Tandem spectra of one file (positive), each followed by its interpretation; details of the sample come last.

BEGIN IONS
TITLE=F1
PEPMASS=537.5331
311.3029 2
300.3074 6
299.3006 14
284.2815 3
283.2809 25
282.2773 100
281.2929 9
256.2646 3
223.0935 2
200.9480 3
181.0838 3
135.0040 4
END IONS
The ion is C34H69N2O2+. This scan alone may not settle the call. Retention 605 s.

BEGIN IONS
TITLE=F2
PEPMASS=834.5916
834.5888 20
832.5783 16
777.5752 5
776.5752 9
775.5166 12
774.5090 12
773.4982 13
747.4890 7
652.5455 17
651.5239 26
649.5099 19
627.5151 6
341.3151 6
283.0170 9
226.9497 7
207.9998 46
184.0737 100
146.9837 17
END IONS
The ion is C48H85NO8P+. This scan alone may not settle the call. Retention 793 s.

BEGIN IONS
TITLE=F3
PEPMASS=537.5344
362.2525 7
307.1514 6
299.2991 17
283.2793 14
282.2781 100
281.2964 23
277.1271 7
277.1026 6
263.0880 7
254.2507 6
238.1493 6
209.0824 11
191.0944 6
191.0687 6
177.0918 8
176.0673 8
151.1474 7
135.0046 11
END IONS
The ion is C34H69N2O2+. This scan alone may not settle the call. Retention 598 s.

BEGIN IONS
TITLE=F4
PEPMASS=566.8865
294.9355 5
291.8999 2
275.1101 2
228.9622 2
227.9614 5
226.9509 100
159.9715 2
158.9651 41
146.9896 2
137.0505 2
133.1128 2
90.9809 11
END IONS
Reads as inorganic or metal-containing ion. Retention 797 s.

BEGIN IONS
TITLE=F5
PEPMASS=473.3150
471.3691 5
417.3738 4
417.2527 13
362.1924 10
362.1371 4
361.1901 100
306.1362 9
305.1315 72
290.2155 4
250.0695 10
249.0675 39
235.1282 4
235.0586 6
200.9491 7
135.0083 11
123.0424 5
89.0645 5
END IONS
Ion formula probably C29H46O3P+. Another ion of the same compound would help confirm this. Retention 576 s.

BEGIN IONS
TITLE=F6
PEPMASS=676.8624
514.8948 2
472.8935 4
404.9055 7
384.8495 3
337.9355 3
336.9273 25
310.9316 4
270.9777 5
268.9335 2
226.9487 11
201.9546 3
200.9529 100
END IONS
Reads as inorganic or metal-containing ion. Retention 798 s.

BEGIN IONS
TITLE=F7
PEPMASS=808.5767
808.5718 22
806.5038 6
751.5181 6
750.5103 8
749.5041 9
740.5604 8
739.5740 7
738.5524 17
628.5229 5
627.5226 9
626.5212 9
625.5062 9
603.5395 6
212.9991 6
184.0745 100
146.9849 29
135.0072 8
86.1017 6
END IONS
Ion formula probably C44H84NNaO8P+. Retention 616 s.
Assigned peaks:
m/z 146.9849 C4H4O4P+
m/z 750.5103 C40H74NNaO8P+ (C4H10 lost)

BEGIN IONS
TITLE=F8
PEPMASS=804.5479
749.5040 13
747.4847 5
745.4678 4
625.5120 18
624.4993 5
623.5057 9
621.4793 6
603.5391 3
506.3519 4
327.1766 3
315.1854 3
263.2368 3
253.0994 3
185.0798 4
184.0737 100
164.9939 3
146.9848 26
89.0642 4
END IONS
Likely formula C46H78NO8P ([M+H]+, ion C46H79NO8P+). Class: Glycerophospholipids. This scan alone may not settle the call. Retention 568 s.
Assigned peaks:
m/z 146.9848 C4H4O4P+
m/z 184.0737 C5H15NO4P+
m/z 749.5040 C42H72NO8P+•

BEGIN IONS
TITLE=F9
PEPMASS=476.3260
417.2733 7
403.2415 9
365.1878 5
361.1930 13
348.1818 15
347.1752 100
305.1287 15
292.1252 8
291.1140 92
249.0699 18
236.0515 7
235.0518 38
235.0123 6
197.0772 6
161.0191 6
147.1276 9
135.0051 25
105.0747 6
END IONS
Likely formula C30H41N3O2 ([M+H]+, ion C30H42N3O2+). Retention 578 s.
Possible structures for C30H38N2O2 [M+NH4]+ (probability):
Elacestrant, CCNCCc1ccc(CN(CC)c2cc(OC)ccc2C2CCc3cc(O)ccc3C2)cc1: 0.15
other: 0.85
Assigned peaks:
m/z 291.1140 C18H15N2O2+ (C12H27N lost)
m/z 305.1287 C19H17N2O2+ (C11H25N lost)
m/z 347.1752 C22H23N2O2+ (C8H19N lost)
m/z 361.1930 C23H25N2O2+ (C7H17N lost)
m/z 403.2415 C26H31N2O2+ (C4H11N lost)

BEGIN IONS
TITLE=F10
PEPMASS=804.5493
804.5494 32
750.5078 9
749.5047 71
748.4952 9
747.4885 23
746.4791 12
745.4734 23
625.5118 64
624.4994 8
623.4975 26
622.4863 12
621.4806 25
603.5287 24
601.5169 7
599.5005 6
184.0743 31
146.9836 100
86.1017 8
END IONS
The ion is C46H79NO8P+. This scan alone may not settle the call. Retention 532 s.
Assigned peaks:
m/z 184.0743 C5H15NO4P+
m/z 746.4791 C42H69NO8P+ (C4H10 lost)
m/z 747.4885 C42H70NO8P+•
m/z 748.4952 C42H71NO8P+ (C4H8 lost)
m/z 749.5047 C42H72NO8P+•
m/z 804.5494 C46H79NO8P+ precursor

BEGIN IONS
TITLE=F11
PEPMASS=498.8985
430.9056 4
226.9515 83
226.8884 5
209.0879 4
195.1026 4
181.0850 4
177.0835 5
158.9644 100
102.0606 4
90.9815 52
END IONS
Probably not a sample metabolite as such: salt cluster ion, C7H3O10F6Na6+. Retention 797 s.

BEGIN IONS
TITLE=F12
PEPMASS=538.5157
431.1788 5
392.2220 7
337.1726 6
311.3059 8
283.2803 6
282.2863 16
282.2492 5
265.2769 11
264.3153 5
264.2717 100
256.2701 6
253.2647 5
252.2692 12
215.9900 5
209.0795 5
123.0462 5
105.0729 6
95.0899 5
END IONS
The ion is C34H68NO3+. This scan alone may not settle the call. Much of the strong signal is not assigned to this ion. Retention 719 s.

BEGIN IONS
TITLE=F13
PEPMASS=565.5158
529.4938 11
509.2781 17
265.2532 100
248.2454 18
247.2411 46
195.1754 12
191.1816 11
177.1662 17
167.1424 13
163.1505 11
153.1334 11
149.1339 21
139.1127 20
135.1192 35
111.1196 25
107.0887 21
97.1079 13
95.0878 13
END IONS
Ion formula probably C36H69O4+. This scan alone may not settle the call. Retention 533 s.

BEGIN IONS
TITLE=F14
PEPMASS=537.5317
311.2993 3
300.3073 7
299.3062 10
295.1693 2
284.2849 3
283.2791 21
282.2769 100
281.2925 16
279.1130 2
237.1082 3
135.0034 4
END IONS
The ion is C34H69N2O2+. This scan alone may not settle the call. Retention 606 s.

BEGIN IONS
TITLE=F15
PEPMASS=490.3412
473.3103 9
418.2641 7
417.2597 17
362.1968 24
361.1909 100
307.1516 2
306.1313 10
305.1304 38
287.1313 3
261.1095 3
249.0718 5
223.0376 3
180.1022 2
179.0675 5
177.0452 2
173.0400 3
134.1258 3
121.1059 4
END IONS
Ion formula probably C29H49NO3P+. This scan alone may not settle the call. Retention 576 s.

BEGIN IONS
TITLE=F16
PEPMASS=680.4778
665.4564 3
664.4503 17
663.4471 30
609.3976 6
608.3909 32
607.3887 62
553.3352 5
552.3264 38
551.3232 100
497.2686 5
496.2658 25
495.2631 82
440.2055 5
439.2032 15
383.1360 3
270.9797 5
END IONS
Ion formula probably C42H67NO4P+. Retention 721 s.

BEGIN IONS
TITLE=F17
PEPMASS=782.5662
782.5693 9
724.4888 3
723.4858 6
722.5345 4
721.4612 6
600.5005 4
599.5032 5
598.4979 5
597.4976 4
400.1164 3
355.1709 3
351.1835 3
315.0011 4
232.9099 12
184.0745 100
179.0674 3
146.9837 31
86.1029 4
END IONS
Likely the lipid PC 36:4 (C44H80NO8P, [M+H]+). Retention 633 s.
Assigned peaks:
m/z 184.0745 C5H15NO4P+
m/z 599.5032 C39H67O4+ (C5H14NO4P lost)
m/z 782.5693 C44H81NO8P+ precursor

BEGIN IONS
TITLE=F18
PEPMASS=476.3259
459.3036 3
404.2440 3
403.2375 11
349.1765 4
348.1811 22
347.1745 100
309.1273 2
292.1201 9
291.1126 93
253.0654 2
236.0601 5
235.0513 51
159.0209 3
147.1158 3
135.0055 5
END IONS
Likely formula C30H41N3O2 ([M+H]+, ion C30H42N3O2+). This scan alone may not settle the call. Retention 580 s.
Possible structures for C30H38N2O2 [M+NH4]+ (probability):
Elacestrant, CCNCCc1ccc(CN(CC)c2cc(OC)ccc2C2CCc3cc(O)ccc3C2)cc1: 0.13
other: 0.87
Assigned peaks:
m/z 291.1126 C18H15N2O2+ (C12H27N lost)
m/z 403.2375 C26H31N2O2+ (C4H11N lost)

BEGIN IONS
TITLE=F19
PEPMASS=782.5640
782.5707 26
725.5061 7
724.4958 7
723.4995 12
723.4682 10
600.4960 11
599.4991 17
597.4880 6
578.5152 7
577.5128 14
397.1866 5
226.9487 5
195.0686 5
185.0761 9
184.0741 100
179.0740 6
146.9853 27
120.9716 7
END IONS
Ion formula probably C44H81NO8P+. Class: Glycerophospholipids. Retention 786 s.
Assigned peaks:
m/z 146.9853 C4H4O4P+
m/z 184.0741 C5H15NO4P+
m/z 723.4995 C41H72O8P+ (C3H9N lost)
m/z 724.4958 C40H71NO8P+ (C4H10 lost)
m/z 782.5707 C44H81NO8P+ precursor

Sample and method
Sample origin: Mus musculus
Mass spectrometer: maXis 4G
Treatment: taurocholic acid gavage
Material: duodenum
Extract: methanol-water (7:3)
Study: Bile acids gavage experiment
